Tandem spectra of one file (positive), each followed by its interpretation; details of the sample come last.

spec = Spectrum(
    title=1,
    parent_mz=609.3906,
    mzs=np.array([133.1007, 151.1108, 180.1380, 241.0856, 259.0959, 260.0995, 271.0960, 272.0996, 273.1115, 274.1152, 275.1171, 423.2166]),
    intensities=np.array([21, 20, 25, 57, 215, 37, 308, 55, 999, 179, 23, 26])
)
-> [M+H]+ of C36H52N2O6; best candidate, uncertain: COc1cc(CNC(=O)CCCCC=CC(C)C)cc(-c2cc(CNC(=O)CCCCC=CC(C)C)cc(OC)c2O)c1O. Estimated probability 0.54. RT = 7.6 min.
Fragment ions: m/z 273.1115 C16H17O4+; m/z 271.0960 C16H15O4+; m/z 259.0959 C15H15O4+; m/z 241.0856 C15H13O3+
Chance of each structure for C36H52N2O6 [M+H]+: COc1cc(CNC(=O)CCCCC=CC(C)C)cc(-c2cc(CNC(=O)CCCCC=CC(C)C)cc(OC)c2O)c1O (0.54); COc1c(O)ccc(CNC(=O)CCCCC=CC(C)C)c1-c1c(CNC(=O)CCCCC=CC(C)C)ccc(O)c1OC (0.06); COc1cc(CNC(=O)CCCCC=CC(C)C)cc(-c2c(CNC(=O)CCCCC=CC(C)C)ccc(O)c2OC)c1O (0.06); COc1cc(CNC(=O)CCCCC=CC(C)C)ccc1Oc1cc(CNC(=O)CCCCC=CC(C)C)cc(OC)c1O (0.05); not listed (0.29)

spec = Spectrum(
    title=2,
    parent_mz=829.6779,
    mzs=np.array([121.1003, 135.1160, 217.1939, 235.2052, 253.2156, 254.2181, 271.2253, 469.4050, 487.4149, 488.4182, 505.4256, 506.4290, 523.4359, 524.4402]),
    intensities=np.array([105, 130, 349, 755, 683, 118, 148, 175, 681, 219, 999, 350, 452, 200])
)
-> Small ions: 135.1160 C10H15+, 121.1003 C9H13+. RT = 8.7 min

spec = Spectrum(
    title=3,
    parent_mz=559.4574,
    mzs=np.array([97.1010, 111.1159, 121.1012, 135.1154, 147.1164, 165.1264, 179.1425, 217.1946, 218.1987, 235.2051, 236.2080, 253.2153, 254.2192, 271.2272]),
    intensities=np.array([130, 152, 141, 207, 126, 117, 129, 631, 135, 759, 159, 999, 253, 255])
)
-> Ion formula probably C32H63O7+. Estimated probability 0.53. RT = 7.2 min.
Fragment ions: m/z 253.2153 C16H29O2+; m/z 235.2051 C16H27O+; m/z 217.1946 C16H25+; m/z 179.1425 C12H19O+; m/z 165.1264 C11H17O+; m/z 147.1164 C11H15+; m/z 135.1154 C10H15+; m/z 121.1012 C9H13+; m/z 111.1159 C8H15+; m/z 97.1010 C7H13+
Chance of each structure for C32H62O7 [M+H]+: O=C(O)CCCCCCCCC(O)CCCCCCOC(=O)CCCCCCCCC(O)CCCCCCO (0.07); O=C(O)CCCCCCCCC(CCCCCCO)OC(=O)CCCCCCCCC(O)CCCCCCO (0.06); not listed (0.87)

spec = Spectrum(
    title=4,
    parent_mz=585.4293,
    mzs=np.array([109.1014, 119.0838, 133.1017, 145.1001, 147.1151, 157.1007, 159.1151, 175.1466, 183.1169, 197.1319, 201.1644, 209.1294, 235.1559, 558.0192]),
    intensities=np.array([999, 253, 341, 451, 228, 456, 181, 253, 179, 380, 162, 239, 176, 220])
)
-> Small ions: 157.1007 C12H13+, 145.1001 C11H13+, 109.1014 C8H13+. RT = 9.2 min

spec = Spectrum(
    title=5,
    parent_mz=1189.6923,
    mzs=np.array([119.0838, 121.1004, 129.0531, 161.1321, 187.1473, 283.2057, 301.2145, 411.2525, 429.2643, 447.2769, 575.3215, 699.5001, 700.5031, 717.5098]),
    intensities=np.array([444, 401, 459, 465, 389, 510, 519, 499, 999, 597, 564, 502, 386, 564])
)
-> Small ions: 161.1321 C12H17+, 121.1004 C9H13+. RT = 6.7 min

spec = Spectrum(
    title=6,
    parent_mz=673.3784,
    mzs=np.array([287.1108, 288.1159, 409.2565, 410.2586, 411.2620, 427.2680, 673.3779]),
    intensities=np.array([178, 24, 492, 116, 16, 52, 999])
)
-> Ion C32H58NaO13+, likely [M+Na]+ of C32H58O13; structure open. Estimated probability 0.76. RT = 7.8 min.
Fragment ions: m/z 673.3779 C32H58NaO13+ precursor; m/z 427.2680 C23H39O7+; m/z 409.2565 C23H37O6+; m/z 287.1108 C13H19O7+

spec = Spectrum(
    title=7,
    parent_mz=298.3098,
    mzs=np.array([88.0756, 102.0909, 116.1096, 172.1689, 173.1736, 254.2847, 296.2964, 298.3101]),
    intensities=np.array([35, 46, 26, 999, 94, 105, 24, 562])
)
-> Ion C19H40NO+, likely [M+H]+ of C19H39NO; structure open. Estimated probability 0.86. RT = 8.8 min.
Fragment ions: m/z 298.3101 C19H40NO+ precursor; m/z 172.1689 C10H22NO+ (loss of C9H18); m/z 102.0909 C5H12NO+ (loss of C14H28)
Chance of each structure for C19H39NO [M+H]+: N-nonyldecanamide, CCCCCCCCCNC(=O)CCCCCCCCC (0.12); N-(7-methyloctyl)decanamide, CCCCCCCCCC(=O)NCCCCCCC(C)C (0.09); not listed (0.79)

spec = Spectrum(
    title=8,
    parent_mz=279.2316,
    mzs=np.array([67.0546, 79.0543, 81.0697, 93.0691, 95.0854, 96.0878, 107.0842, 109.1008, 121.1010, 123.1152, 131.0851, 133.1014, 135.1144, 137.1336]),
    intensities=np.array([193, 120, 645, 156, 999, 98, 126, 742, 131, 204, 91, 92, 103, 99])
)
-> Likely the lipid FA 18:3 (C18H30O2, [M+H]+). Estimated probability 0.81. RT = 6.9 min.
Fragment ions: m/z 133.1014 C10H13+ (loss of C8H18O2); m/z 131.0851 C10H11+ (loss of C8H20O2); m/z 121.1010 C9H13+ (loss of C9H18O2); m/z 109.1008 C8H13+ (loss of C10H18O2); m/z 107.0842 C8H11+ (loss of C10H20O2); m/z 95.0854 C7H11+ (loss of C11H20O2); m/z 93.0691 C7H9+ (loss of C11H22O2); m/z 81.0697 C6H9+ (loss of C12H22O2); m/z 79.0543 C6H7+; m/z 67.0546 C5H7+

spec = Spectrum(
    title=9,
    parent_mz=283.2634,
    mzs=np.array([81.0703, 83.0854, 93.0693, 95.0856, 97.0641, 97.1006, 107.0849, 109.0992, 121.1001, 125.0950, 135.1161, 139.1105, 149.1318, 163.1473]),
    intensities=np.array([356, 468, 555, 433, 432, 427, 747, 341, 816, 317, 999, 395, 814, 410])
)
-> Ion C18H35O2+, likely [M+H]+ of C18H34O2; structure open. Estimated probability 0.86. RT = 7.7 min.
Fragment ions: m/z 149.1318 C11H17+ (loss of C7H18O2); m/z 139.1105 C9H15O+ (loss of C9H20O); m/z 135.1161 C10H15+ (loss of C8H20O2); m/z 125.0950 C8H13O+ (loss of C10H22O); m/z 121.1001 C9H13+ (loss of C9H22O2); m/z 107.0849 C8H11+ (loss of C10H24O2); m/z 97.1006 C7H13+ (loss of C11H22O2); m/z 97.0641 C6H9O+ (loss of C12H26O); m/z 95.0856 C7H11+ (loss of C11H24O2); m/z 93.0693 C7H9+ (loss of C11H26O2); m/z 83.0854 C6H11+; m/z 81.0703 C6H9+

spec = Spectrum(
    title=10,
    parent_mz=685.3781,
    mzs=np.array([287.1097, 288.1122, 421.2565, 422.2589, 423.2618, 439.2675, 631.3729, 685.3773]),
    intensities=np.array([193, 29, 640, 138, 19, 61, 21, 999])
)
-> Ion formula probably C33H58NaO13+. Estimated probability 0.72. RT = 7.8 min.
Fragment ions: m/z 685.3773 C33H58NaO13+ precursor; m/z 439.2675 C24H39O7+; m/z 421.2565 C24H37O6+

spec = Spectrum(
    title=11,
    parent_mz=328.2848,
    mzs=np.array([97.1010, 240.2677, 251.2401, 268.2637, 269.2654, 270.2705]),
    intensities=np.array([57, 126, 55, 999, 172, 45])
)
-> Composition C19H38NO3+; not identified further. RT = 7.0 min

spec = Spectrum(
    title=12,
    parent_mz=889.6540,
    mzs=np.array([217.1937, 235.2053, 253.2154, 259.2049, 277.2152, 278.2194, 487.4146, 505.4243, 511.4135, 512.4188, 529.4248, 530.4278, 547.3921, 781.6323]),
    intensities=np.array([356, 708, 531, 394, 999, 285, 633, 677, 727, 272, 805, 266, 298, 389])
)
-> Ion formula probably C44H93N2O15+. This ion alone may not settle the call. RT = 9.0 min

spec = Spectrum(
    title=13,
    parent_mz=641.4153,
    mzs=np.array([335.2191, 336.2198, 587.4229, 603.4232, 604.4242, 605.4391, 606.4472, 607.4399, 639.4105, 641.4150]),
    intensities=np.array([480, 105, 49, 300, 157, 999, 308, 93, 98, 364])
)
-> Ion formula probably C33H60NaO10+. The selected precursor is its M+2 isotope peak. RT = 7.6 min

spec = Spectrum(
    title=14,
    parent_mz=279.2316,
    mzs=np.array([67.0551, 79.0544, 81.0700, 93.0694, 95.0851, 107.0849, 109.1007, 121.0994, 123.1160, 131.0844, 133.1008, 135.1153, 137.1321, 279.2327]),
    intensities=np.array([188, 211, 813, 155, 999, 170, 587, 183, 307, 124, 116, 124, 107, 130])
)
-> Likely the lipid FA 18:3 (C18H30O2, [M+H]+). Estimated probability 0.83. RT = 8.2 min.
Fragment ions: m/z 279.2327 C18H31O2+ precursor; m/z 137.1321 C10H17+ (loss of C8H14O2); m/z 135.1153 C10H15+ (loss of C8H16O2); m/z 133.1008 C10H13+ (loss of C8H18O2); m/z 131.0844 C10H11+ (loss of C8H20O2); m/z 123.1160 C9H15+ (loss of C9H16O2); m/z 109.1007 C8H13+ (loss of C10H18O2); m/z 107.0849 C8H11+ (loss of C10H20O2); m/z 95.0851 C7H11+ (loss of C11H20O2); m/z 93.0694 C7H9+ (loss of C11H22O2); m/z 81.0700 C6H9+ (loss of C12H22O2); m/z 79.0544 C6H7+

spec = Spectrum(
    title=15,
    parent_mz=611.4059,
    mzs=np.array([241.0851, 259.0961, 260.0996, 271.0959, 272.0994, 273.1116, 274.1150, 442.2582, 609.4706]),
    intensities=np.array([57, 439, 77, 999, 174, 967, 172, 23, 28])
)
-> Likely 6'',7''-dihydro-5',5'''-dicapsaicin, COc1cc(CNC(=O)CCCCC=CC(C)C)cc(-c2cc(CNC(=O)CCCCCCC(C)C)cc(OC)c2O)c1O (C36H54N2O6, [M+H]+). Likely class: Benzene and substituted derivatives. Estimated probability 0.72. RT = 7.9 min.
Fragment ions: m/z 273.1116 C16H17O4+; m/z 271.0959 C16H15O4+; m/z 259.0961 C15H15O4+; m/z 241.0851 C15H13O3+
Chance of each structure for C36H54N2O6 [M+H]+: 6'',7''-dihydro-5',5'''-dicapsaicin, COc1cc(CNC(=O)CCCCC=CC(C)C)cc(-c2cc(CNC(=O)CCCCCCC(C)C)cc(OC)c2O)c1O (0.72); not listed (0.28)

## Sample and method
Source given for the study: food metagenome
Mass spectrometer: maXis
Preparation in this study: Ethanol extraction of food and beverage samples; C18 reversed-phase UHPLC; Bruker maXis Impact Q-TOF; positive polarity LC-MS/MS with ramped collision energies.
Material: food and beverage
Method: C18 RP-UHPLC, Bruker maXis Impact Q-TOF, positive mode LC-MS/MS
Extract: ethanol
Study: Global Foodomics dataset 3500
